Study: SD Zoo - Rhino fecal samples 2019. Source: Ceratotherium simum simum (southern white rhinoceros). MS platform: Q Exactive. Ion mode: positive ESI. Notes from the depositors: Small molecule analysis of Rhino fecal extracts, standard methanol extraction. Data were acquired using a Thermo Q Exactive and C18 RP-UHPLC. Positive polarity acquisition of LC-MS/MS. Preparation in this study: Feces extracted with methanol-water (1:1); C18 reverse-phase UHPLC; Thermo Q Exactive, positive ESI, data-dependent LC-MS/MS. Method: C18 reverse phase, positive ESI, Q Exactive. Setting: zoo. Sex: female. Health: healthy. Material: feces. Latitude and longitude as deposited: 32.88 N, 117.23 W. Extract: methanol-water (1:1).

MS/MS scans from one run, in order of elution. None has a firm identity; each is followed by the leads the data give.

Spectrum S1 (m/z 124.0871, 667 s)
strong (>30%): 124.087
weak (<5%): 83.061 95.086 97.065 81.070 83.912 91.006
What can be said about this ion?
The ion is C6H10N3+.

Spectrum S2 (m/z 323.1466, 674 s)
strong (>30%): 323.147 [precursor]
medium (5-30%): 265.104 [C12H18NaO5+ (loss of C3H6O)] 168.021 123.042 [C5H8NaO2+] 120.083 186.187 52.943
Best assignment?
Tentative composition C15H24NaO6+.

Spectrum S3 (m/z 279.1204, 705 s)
strong (>30%): 279.121 [precursor]
medium (5-30%): 221.116 [C11H18NaO3+ (loss of C2H2O2)] 191.103 [C10H16NaO2+ (loss of C3H4O3)]
What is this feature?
Tentative composition C13H20NaO5+. This scan alone may not settle the call.

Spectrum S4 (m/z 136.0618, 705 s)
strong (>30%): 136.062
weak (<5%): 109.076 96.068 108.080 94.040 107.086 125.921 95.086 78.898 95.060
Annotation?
Tentative composition C5H6N5+.

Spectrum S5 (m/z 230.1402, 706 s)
strong (>30%): 230.140 [precursor]
medium (5-30%): 148.087 [C8H10N3+ (loss of C4H6N2)] 124.087 [C6H10N3+] 189.113 [C10H13N4+ (loss of C2H3N)]
weak (<5%): 211.125 107.061 [C6H7N2+] 58.066 [C3H8N+] 191.911 63.072
Which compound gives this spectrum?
The ion is C12H16N5+. Likely class: Diazines. This scan alone may not settle the call.

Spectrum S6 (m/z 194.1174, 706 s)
strong (>30%): 194.117 [precursor] 135.044 [C8H7O2+ (loss of C3H9N)]
medium (5-30%): 58.066 [C3H8N+] 124.087 135.092
weak (<5%): 182.226 177.783
What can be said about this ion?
[M]+ of C11H16NO2; best candidate, uncertain: (4-carboxyphenyl)methyl-trimethylazanium, C[N+](C)(C)Cc1ccc(C(=O)O)cc1.
Possible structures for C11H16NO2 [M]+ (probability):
- (4-carboxyphenyl)methyl-trimethylazanium, C[N+](C)(C)Cc1ccc(C(=O)O)cc1 0.55
- (3-carboxyphenyl)methyl-trimethylazanium, C[N+](C)(C)Cc1cccc(C(=O)O)c1 0.06
- something else 0.39

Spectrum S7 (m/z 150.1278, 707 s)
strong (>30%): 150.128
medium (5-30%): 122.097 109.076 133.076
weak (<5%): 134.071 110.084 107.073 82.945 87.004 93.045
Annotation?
The ion is C10H16N+.

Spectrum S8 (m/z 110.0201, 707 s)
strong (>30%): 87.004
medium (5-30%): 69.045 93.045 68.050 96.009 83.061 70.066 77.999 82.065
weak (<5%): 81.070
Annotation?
No formula scored well. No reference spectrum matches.

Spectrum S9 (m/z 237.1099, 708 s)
strong (>30%): 237.110 [precursor] 179.068 [C8H12NaO3+ (loss of C3H6O)]
medium (5-30%): 123.042 [C5H8NaO2+] 98.060 159.117 177.125 215.031 156.158
weak (<5%): 63.009 56.892
What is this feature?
Tentative composition C11H18NaO4+.

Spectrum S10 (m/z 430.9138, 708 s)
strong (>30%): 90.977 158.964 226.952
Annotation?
Probably not a sample metabolite as such: salt cluster ion, C6H6O12Na7+.

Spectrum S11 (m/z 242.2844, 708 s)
strong (>30%): 242.285 [precursor]
medium (5-30%): 184.889 71.086 [C5H11+] 57.070 [C4H9+] 130.159 [C8H20N+]
weak (<5%): 216.760 58.962 68.098 137.097 73.003
Best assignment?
The ion is C16H36N+. Likely class: Organonitrogen compounds.

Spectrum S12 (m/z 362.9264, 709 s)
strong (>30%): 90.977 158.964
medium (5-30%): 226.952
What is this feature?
Probably not a sample metabolite as such: salt cluster ion, C5H5O10Na6+.

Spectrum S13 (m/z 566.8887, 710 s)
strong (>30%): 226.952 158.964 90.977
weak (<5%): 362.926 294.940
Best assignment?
Likely inorganic or metal-containing ion.

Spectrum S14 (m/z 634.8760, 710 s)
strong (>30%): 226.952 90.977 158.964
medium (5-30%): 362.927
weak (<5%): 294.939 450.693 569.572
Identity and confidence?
Likely inorganic or metal-containing ion.

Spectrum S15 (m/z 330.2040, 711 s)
strong (>30%): 207.124 [C10H15N4O+] 124.087 [C6H10N3+] 165.114 [C8H13N4+]
medium (5-30%): 166.098 [C8H12N3O+] 148.087 [C8H10N3+] 83.060 [C4H7N2+] 123.041
Annotation?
Tentative composition C16H24N7O+. This ion alone may not settle the call.

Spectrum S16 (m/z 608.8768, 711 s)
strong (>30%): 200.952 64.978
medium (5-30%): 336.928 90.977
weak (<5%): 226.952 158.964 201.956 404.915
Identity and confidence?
Likely inorganic or metal-containing ion.

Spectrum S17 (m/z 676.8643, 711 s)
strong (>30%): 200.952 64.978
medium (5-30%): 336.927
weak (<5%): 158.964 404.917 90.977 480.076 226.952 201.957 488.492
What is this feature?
Likely inorganic or metal-containing ion.

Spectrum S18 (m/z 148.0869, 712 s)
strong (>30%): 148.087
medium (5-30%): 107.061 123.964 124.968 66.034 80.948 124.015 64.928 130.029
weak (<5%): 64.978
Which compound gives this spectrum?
Tentative composition C8H10N3+.

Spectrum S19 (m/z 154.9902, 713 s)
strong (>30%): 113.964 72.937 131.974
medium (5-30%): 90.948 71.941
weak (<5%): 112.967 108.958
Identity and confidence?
Likely inorganic or metal-containing ion.

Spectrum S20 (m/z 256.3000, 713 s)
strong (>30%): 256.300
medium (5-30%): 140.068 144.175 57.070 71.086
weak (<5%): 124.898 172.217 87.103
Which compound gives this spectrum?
The ion is C17H38N+.

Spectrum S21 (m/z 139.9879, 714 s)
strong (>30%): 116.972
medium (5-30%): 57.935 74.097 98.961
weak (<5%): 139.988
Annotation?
Likely inorganic or metal-containing ion. This scan alone may not settle the call.

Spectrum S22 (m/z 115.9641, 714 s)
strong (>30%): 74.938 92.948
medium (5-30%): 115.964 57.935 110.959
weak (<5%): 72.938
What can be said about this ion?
Likely inorganic or metal-containing ion.

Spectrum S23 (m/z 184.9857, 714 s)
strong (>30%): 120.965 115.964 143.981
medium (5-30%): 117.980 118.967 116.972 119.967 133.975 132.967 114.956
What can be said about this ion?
Likely inorganic or metal-containing ion.

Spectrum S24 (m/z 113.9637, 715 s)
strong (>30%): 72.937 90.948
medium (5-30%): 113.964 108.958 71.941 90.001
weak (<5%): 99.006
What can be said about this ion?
Probably not a sample metabolite as such: iron adduct ion, FeC2H4NO+.

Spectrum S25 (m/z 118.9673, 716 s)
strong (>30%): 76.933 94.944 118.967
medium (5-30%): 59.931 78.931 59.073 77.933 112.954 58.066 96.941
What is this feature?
Likely inorganic or metal-containing ion.

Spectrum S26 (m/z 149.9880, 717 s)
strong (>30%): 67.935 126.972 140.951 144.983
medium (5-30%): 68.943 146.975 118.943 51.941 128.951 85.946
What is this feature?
Likely inorganic or metal-containing ion.

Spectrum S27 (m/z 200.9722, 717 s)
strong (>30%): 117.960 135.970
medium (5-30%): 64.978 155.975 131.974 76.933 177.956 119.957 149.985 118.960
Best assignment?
Likely inorganic or metal-containing ion.

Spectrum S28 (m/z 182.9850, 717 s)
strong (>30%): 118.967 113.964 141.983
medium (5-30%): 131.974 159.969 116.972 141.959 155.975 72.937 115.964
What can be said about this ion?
Likely inorganic or metal-containing ion.

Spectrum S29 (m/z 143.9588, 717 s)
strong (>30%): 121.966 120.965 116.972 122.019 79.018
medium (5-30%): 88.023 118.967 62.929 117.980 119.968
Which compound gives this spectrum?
Likely inorganic or metal-containing ion.

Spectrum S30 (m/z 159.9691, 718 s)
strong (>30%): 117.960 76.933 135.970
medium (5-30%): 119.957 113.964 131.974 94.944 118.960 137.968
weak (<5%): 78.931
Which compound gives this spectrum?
Likely inorganic or metal-containing ion.

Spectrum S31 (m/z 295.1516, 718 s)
strong (>30%): 295.152 [precursor] 237.110 [C11H18NaO4+ (loss of C3H6O)] 123.042 [C5H8NaO2+]
medium (5-30%): 195.099 [C9H16NaO3+] 179.068 [C8H12NaO3+] 218.868 137.058 [C6H10NaO2+] 90.977 80.948 278.139
What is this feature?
Likely formula C14H24O5 ([M+Na]+, ion C14H24NaO5+).
Possible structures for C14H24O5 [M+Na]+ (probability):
- CC(CC1COC(C)(C)O1)C1OC(C)(C)OC1C=O 0.10
- CC=CC1OC(C)(C)OC1C(O)C1COC(C)(C)O1 0.05
- something else 0.85

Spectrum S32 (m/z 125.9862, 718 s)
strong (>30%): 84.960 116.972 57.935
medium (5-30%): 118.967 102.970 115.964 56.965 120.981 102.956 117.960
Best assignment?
Likely inorganic or metal-containing ion.

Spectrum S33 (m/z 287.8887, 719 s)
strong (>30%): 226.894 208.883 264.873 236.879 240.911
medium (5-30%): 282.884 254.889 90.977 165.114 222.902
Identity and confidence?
Likely inorganic or metal-containing ion.

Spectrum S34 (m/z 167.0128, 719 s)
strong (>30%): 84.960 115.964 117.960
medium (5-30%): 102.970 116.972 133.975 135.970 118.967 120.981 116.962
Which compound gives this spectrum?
Likely inorganic or metal-containing ion.
